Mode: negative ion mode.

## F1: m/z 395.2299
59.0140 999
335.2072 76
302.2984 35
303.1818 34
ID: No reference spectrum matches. Ranked ion formulas (unconfirmed): C18H35O9- 0.86. It comes off at 13.9 min. CE 40.

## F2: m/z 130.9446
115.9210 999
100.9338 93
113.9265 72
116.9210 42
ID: Reads as inorganic or metal-containing ion. Confidence 0.80. It comes off at 13.9 min. CE 40.

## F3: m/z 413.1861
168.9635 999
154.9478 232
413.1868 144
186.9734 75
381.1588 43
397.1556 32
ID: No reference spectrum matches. Ranked ion formulas (unconfirmed): C17H33O9S- 0.47. It comes off at 13.9 min. CE 40.

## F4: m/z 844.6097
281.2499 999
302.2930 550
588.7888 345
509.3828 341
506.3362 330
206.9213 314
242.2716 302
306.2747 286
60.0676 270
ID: Composition C46H87NO10P-; not identified further. Much of the strong signal is not assigned to this ion. It comes off at 13.8 min. CE 40.

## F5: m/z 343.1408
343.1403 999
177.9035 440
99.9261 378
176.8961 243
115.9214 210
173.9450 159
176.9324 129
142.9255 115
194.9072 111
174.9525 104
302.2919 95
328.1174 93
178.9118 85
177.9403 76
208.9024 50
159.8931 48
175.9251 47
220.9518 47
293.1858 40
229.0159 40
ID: Reads as metal adduct ion. Confidence 0.76. It comes off at 13.9 min. CE 40.

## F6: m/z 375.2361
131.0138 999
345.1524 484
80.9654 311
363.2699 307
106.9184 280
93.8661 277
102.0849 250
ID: Ion formula probably C23H33O4-. The selected precursor is its M+2 isotope peak. It comes off at 13.9 min. CE 40.

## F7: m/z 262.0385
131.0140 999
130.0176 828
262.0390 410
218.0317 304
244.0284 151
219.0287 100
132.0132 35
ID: Reads as metal adduct ion. Confidence 0.60. It comes off at 13.9 min. CE 40.

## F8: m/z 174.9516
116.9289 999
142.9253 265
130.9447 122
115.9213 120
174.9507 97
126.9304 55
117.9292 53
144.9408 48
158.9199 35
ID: Reads as inorganic or metal-containing ion. Confidence 0.80. It comes off at 13.9 min. CE 40.

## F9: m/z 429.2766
282.2230 999 C20H28N- (loss of C5H9NO4)
429.2762 915 precursor
385.2857 295
114.0199 223 C4H4NO3-
302.2854 98
118.9324 90
ID: Ion formula probably C25H37N2O4-. Confidence 0.63. It comes off at 13.8 min. CE 40.
Ranked candidates for C25H38N2O4 [M-H]-: 0.15 CC(NC(=O)CON=C1C=C2CCC3C(CCC4(C)C(C)CCC34)C2(C)CC1)C(=O)O (in silico) | 0.85 none of these

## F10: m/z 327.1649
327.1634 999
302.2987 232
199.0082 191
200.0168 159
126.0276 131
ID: Composition C17H27O4S-; not identified further. A better scan would help confirm this. It comes off at 13.9 min. CE 40.

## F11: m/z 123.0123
108.9965 999 C2H5O3S- (loss of CH2)
60.9751 231 CHOS- (loss of C2H6O2)
90.9859 186 C2H3O2S- (loss of CH4O)
94.9809 123 CH3O3S- (loss of C2H4)
76.9701 118 CHO2S- (loss of C2H6O)
123.0112 83 precursor
95.0141 82
ID: Ion formula probably C3H7O3S-. Confidence 0.63. It comes off at 13.8 min. CE 40.

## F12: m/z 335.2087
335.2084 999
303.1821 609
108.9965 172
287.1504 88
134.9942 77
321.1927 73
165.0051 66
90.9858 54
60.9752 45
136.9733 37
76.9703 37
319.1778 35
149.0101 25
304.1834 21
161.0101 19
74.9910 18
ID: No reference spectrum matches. Ranked ion formulas (unconfirmed): C16H31O7- 0.86. If right, neutral C16H32O7, [M-H]-. If C16H31O7-: fragments: 321.1927 C15H29O7-, 319.1778 C15H27O7-, 303.1821 C15H27O6-, 287.1504 C14H23O6-, 165.0051 C4H5O7-, 149.0101 C4H5O6-, 136.9733 C2HO7-, 134.9942 C3H3O6-. Neutral losses: CH4O to 303.1821. It comes off at 13.9 min. CE 40.

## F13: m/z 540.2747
343.2266 999 C15H36O6P- (loss of C12H7NO2)
540.2763 824 precursor
101.0250 764 C4H5O3-
78.9596 718 O3P-
214.0492 706 C5H13NO6P-
149.1208 627 C10H15N-•
136.8870 577
ID: Tentatively the lipid LPE 22:6;O (C27H44NO8P, [M-H]-). Confidence 0.61. It comes off at 13.9 min. CE 40.

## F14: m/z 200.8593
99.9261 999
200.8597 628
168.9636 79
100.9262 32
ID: Reads as inorganic or metal-containing ion. Confidence 0.80. It comes off at 13.9 min. CE 40.

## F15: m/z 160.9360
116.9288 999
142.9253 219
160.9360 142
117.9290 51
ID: Reads as inorganic or metal-containing ion. Confidence 0.80. It comes off at 13.9 min. CE 40.

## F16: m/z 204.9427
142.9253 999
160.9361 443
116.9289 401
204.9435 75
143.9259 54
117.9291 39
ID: Reads as inorganic or metal-containing ion. Confidence 0.80. It comes off at 13.8 min. CE 40.

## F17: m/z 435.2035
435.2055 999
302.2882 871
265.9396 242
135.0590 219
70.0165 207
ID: Ion formula probably C23H31O8-. It comes off at 13.8 min. CE 40.

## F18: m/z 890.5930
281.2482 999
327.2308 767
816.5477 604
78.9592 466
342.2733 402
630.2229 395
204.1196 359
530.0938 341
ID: Composition C50H85NO10P-; not identified further. A better scan would help confirm this. It comes off at 13.8 min. CE 40.

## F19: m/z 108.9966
76.9703 999 CHO2S- (loss of CH4O)
108.9966 317 precursor
94.9809 266 CH3O3S- (loss of CH2)
90.9859 53 C2H3O2S- (loss of H2O)
80.9619 46
ID: Ion C2H5O3S-, likely [M-H]- of C2H6O3S; structure open. A better scan would help confirm this. Confidence 0.82. It comes off at 13.9 min. CE 40.
Ranked candidates for C2H6O3S [M-H]-: 0.22 C=S(=O)(O)OC | 0.04 Methyl methanesulfonate, COS(C)(=O)=O | 0.03 Ethanesulfonic acid, CCS(=O)(=O)O | 0.71 none of these

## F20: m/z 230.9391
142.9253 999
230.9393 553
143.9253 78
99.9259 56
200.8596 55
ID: Reads as inorganic or metal-containing ion. Confidence 0.80. It comes off at 13.8 min. CE 40.

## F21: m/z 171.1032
171.1031 999 precursor
127.1126 68 C8H15O- (loss of CO2)
89.0365 65
ID: Composition C9H15O3-; not identified further. A better scan would help confirm this. Confidence 0.94. It comes off at 13.9 min. CE 40.

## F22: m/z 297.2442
297.2439 999 precursor
183.0125 19
279.2346 18 C18H31O2- (loss of H2O)
253.2550 17 C17H33O- (loss of CO2)
157.0873 12 C8H13O3- (loss of C10H20)
155.1444 10 C10H19O- (loss of C8H14O2)
139.1135 10 C9H15O- (loss of C9H18O2)
288.6803 7
136.8273 7
72.9204 7
182.1690 6
ID: Composition C18H33O3-; not identified further. Likely class: Fatty Acyls. Confidence 1.00. It comes off at 13.9 min. CE 40.

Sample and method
Sample origin: Mus musculus
MS platform: Thermo Q Exactive HF hybrid Orbitrap
Study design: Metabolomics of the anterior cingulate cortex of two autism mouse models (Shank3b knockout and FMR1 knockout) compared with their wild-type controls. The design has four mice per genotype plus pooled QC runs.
Preparation in this study: Cortex ground in liquid nitrogen, extracted with 80% methanol, diluted to 53% methanol, centrifuged. Reversed-phase UHPLC (Hypersil GOLD aQ) on Q Exactive HF, positive and negative modes; Compound Discoverer 3.1.
Sample metadata: genotype: wild type; strain: FVB129 (wild-type control for FMR1); material: anterior cingulate cortex; chromatography: Reversed phase; Thermo Hypersil GOLD aQ (100 x 2.1mm,1.9um)
Data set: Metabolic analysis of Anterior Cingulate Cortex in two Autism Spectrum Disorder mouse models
